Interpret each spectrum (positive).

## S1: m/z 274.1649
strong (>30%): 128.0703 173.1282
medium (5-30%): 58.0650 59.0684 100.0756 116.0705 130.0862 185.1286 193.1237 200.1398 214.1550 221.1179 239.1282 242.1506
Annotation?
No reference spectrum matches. Formula: undetermined. Fragments with one fitting formula: 130.0862 C6H12NO2+, 128.0703 C6H10NO2+, 116.0705 C5H10NO2+, 100.0756 C5H10NO+, 58.0650 C3H8N+. The spectrum may be mixed. It comes off at 0.7 min. Energy setting: 30.

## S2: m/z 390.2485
strong (>30%): 102.0914 [C5H12NO+] 390.2486 [C19H36NO7+ (precursor)]
medium (5-30%): 60.0807 [C3H10N+] 88.1118 [C5H14N+] 99.0435 [C5H7O2+] 118.1224 [C6H16NO+] 123.1169 [C9H15+] 159.0652 [C7H11O4+] 189.0762 [C8H13O5+] 243.8255 246.1315 258.1337 [C12H20NO5+] 290.1603
Annotation?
Best ion formula, uncertain: C19H36NO7+. A better scan would help confirm this. The spectrum may be mixed. It comes off at 0.7 min. Energy setting: 30.

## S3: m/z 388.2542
strong (>30%): 89.0595 [C4H9O2+] 133.0857 [C6H13O3+]
medium (5-30%): 60.0806 88.1120 102.1277 118.1225 123.1169 [C9H15+] 174.1124 [C8H16NO3+] 177.1108 [C8H17O4+] 198.1248 371.2262 [C16H35O9+]
weak (<5%): 342.7297
Annotation?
[M+NH4]+ of C16H34O9, probably Octaethylene glycol, OCCOCCOCCOCCOCCOCCOCCOCCO. Likely class: Organooxygen compounds. It comes off at 0.7 min. Energy setting: 30.
Possible structures for C16H34O9 [M+NH4]+ (probability): 88% Octaethylene glycol, OCCOCCOCCOCCOCCOCCOCCOCCO; 12% something else

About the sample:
Sample origin: Caenorhabditis elegans
Instrument: Thermo Orbitrap ID-X Tribrid
Study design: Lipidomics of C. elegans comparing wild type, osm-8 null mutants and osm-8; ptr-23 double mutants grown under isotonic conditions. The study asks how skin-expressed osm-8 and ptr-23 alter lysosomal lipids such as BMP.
Time: day 1 adult
Medium: NGM plates with OP50, 51 mM NaCl
Genotype: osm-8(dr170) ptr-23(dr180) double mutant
Method: positive mode lipidomics, C18
Material: whole worms (day 1 adults)
Data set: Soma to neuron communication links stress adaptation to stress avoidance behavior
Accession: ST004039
